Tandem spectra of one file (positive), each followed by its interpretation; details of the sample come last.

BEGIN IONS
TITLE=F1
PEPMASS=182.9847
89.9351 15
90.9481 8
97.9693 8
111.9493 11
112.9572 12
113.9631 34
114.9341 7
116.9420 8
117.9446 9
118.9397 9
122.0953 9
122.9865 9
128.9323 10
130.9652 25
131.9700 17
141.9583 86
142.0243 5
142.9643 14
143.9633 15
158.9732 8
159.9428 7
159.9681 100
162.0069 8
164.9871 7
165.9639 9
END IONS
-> Likely inorganic or metal-containing ion. Confidence 0.80. RT 33 s.

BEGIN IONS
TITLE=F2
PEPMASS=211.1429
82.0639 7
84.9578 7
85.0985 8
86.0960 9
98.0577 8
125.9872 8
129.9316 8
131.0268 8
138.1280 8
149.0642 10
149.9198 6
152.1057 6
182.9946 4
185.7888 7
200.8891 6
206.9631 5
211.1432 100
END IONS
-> Composition C11H19N2O2+; not identified further. A better scan would help confirm this. RT 35 s.

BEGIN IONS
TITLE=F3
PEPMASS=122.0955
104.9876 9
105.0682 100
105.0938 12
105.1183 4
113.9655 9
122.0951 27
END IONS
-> Ion formula probably C8H12N+. A better scan would help confirm this. RT 42 s.

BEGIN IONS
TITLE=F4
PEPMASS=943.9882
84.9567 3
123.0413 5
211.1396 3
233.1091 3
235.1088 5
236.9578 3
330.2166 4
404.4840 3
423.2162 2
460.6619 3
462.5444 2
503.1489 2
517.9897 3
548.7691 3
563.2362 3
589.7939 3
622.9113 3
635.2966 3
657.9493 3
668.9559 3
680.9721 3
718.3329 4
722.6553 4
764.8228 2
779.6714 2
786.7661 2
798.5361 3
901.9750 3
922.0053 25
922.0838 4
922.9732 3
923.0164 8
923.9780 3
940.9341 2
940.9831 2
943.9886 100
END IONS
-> Precursor loses HF to 923.9780, C2H2O to 901.9750. No formula scored well. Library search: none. RT 43 s.

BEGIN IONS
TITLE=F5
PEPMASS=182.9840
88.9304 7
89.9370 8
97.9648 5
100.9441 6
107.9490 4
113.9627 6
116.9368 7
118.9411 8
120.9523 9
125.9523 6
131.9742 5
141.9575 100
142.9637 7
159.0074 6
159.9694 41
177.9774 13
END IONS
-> Likely inorganic or metal-containing ion. Confidence 0.80. RT 67 s.

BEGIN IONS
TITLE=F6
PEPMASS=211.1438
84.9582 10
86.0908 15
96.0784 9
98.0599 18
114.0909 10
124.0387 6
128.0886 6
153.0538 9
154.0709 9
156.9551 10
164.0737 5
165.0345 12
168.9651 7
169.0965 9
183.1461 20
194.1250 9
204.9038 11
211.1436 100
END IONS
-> Likely formula C11H18N2O2 ([M+H]+, ion C11H19N2O2+). RT 90 s.

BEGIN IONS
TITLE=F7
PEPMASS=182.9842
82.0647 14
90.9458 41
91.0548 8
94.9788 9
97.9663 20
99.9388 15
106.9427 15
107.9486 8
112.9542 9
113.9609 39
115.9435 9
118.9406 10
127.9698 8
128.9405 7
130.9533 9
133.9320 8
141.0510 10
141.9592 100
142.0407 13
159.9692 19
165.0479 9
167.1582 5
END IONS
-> Likely inorganic or metal-containing ion. A better scan would help confirm this. Confidence 0.78. RT 100 s.

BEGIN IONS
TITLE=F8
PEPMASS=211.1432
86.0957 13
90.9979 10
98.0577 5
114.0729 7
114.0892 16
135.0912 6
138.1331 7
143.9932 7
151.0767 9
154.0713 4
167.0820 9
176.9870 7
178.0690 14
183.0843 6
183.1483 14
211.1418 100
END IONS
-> Ion formula probably C11H19N2O2+. RT 150 s.

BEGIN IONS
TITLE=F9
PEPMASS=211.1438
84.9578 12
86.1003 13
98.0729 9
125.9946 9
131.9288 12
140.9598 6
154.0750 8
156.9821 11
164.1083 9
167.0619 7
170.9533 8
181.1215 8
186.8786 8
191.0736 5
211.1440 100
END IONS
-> Composition C11H19N2O2+; not identified further. A better scan would help confirm this. RT 225 s.

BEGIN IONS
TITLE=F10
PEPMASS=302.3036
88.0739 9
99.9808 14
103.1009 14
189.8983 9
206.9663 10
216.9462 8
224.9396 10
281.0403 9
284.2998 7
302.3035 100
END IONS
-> Composition C18H40NO2+; not identified further. A better scan would help confirm this. RT 236 s.

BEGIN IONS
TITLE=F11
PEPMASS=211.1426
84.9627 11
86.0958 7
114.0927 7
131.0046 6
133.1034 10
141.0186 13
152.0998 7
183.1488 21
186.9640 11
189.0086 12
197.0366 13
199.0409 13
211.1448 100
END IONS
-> Ion formula probably C11H19N2O2+. A better scan would help confirm this. RT 299 s.

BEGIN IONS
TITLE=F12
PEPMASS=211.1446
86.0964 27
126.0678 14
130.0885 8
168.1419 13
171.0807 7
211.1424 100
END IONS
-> Ion formula probably C11H19N2O2+. Confidence 0.68. RT 389 s.
Peak formulas, by exact mass: 211.1424 C11H19N2O2+ precursor | 86.0964 C5H12N+ (C6H7NO2 lost)

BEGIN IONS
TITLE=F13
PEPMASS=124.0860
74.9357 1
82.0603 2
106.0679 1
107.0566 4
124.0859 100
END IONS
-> Composition C6H10N3+; not identified further. A better scan would help confirm this. RT 495 s.

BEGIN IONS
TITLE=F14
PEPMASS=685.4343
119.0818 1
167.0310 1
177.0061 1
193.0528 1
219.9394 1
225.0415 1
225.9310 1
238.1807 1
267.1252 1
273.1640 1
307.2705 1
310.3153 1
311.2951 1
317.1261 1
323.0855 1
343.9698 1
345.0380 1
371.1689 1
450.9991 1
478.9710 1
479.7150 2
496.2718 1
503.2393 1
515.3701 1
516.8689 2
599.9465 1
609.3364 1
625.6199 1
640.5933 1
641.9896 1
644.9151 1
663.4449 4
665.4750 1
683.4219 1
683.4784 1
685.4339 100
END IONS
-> Ion formula probably C42H63NaO4P+. This ion alone may not settle the call. RT 521 s.

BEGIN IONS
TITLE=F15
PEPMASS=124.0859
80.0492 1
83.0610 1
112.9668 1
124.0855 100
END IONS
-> Composition C6H10N3+; not identified further. A better scan would help confirm this. Confidence 0.95. RT 545 s.
Peak formulas, by exact mass: 124.0855 C6H10N3+ precursor | 83.0610 C4H7N2+ (C2H3N lost) | 80.0492 C5H6N+ (CH4N2 lost)

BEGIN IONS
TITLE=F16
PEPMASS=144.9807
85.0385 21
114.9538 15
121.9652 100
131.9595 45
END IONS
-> Ion formula probably C2H7ClO3P+. A better scan would help confirm this. Some main peaks are unassigned, so the spectrum may be mixed. RT 551 s.

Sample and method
Study organism: Homo sapiens
Mass spectrometer: maXis
Medium: brain heart infusion broth
Material: culture supernatant
Strain: Clostridium symbiosum WAL-14673
Extract: SPE, 100% methanol elution
Method: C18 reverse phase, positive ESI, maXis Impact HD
Setting: anaerobic
Data set: HMP cultures full set
